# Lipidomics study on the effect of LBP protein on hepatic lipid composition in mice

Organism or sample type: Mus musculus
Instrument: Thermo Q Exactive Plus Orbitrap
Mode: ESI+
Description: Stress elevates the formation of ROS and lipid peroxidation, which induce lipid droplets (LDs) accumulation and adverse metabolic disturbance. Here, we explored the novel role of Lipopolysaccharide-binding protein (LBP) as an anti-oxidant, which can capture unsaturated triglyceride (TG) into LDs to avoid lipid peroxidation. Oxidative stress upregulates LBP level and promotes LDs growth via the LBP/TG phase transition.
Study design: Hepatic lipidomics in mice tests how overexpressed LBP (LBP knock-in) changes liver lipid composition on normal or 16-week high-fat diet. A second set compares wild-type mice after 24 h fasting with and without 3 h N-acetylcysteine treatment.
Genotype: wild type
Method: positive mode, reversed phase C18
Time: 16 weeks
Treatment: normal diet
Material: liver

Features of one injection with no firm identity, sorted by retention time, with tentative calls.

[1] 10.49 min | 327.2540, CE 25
(327.2543 m/z, 1000) precursor; (295.2280 m/z, 249); (271.2282 m/z, 262) C16H31O3+; (253.2168 m/z, 95); (235.2068 m/z, 110) C16H27O+; (225.2218 m/z, 121); (217.1955 m/z, 196); (207.2120 m/z, 94) C15H27+; (137.1327 m/z, 93) C10H17+; (129.0553 m/z, 144) C6H9O3+; (123.1176 m/z, 220) C9H15+; (121.1017 m/z, 126) C9H13+; (113.0968 m/z, 108) C7H13O+; (111.1173 m/z, 127) C8H15+; (109.1023 m/z, 251) C8H13+; (99.0814 m/z, 100) C6H11O+; (98.9847 m/z, 91); (97.1020 m/z, 196) C7H13+; (95.0865 m/z, 317) C7H11+; (89.0604 m/z, 123); (83.0863 m/z, 188) C6H11+; (81.0709 m/z, 245) C6H9+
Assignment: Composition C19H35O4+; not identified further. A better scan would help confirm this.

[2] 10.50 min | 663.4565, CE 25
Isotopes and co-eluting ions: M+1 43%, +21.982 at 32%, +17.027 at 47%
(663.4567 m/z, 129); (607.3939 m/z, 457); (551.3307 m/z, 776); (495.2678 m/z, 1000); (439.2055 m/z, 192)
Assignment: Composition C42H64O4P+; not identified further.

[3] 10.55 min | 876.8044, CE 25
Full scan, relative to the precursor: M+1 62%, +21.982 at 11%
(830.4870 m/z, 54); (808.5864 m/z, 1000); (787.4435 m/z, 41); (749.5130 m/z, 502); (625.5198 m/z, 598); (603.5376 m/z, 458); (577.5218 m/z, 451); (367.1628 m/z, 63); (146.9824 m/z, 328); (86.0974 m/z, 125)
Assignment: Composition C55H106NO6+; not identified further. A better scan would help confirm this. Much of the strong signal is not assigned to this ion.

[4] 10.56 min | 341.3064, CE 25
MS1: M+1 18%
(341.3089 m/z, 826) precursor; (299.2594 m/z, 1000); (281.2483 m/z, 272); (267.1966 m/z, 180); (263.2378 m/z, 275); (253.2551 m/z, 149) C17H33O+; (249.1852 m/z, 259); (245.2276 m/z, 219) C18H29+; (163.1493 m/z, 131) C12H19+; (155.1439 m/z, 141) C10H19O+; (151.1130 m/z, 119) C10H15O+; (141.1284 m/z, 130) C9H17O+; (137.1330 m/z, 116) C10H17+; (125.0969 m/z, 134) C8H13O+; (123.1176 m/z, 194) C9H15+; (111.1176 m/z, 277) C8H15+; (109.1016 m/z, 293) C8H13+; (97.1019 m/z, 372) C7H13+; (95.0866 m/z, 498) C7H11+; (85.1021 m/z, 151) C6H13+; (83.0863 m/z, 289) C6H11+; (81.0706 m/z, 357) C6H9+
Assignment: Composition C21H41O3+; not identified further. May be an in-source fragment.

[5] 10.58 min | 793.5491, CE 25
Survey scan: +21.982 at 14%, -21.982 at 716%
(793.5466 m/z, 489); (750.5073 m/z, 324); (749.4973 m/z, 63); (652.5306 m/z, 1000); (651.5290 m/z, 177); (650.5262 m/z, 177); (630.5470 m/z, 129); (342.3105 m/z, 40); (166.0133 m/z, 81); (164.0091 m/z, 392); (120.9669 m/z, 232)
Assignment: Ion formula probably C42H79N2NaO8P+. This ion alone may not settle the call.

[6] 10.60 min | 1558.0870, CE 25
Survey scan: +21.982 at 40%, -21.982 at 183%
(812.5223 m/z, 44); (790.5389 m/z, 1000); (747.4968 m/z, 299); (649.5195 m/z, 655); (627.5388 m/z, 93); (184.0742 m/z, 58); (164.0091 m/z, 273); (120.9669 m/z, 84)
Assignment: Ion formula probably C86H156N2NaO16P2+. This ion alone may not settle the call. Much of the strong signal is not assigned to this ion.

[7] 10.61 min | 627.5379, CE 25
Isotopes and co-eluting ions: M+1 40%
(627.5375 m/z, 843) precursor; (395.3171 m/z, 71); (341.3063 m/z, 1000); (267.2693 m/z, 57); (203.1804 m/z, 158) C15H23+; (133.1019 m/z, 120) C10H13+; (131.0863 m/z, 62) C10H11+; (123.1177 m/z, 81) C9H15+; (121.1020 m/z, 63) C9H13+; (119.0864 m/z, 158) C9H11+; (117.0707 m/z, 56) C9H9+; (109.1021 m/z, 134) C8H13+; (107.0864 m/z, 59) C8H11+; (105.0708 m/z, 116) C8H9+; (97.1021 m/z, 101) C7H13+; (95.0865 m/z, 252) C7H11+; (93.0708 m/z, 97) C7H9+; (91.0552 m/z, 167) C7H7+; (85.1021 m/z, 128) C6H13+; (83.0865 m/z, 86) C6H11+; (81.0709 m/z, 187) C6H9+; (79.0552 m/z, 88) C6H7+
Assignment: Ion formula probably C41H71O4+.

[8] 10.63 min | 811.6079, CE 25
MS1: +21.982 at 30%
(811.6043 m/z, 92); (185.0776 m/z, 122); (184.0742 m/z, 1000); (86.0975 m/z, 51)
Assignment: Lipid PC 38:4 (C46H84NO8P, [M+H]+); chains and positions are not fixed. The selected precursor is its M+1 isotope peak.
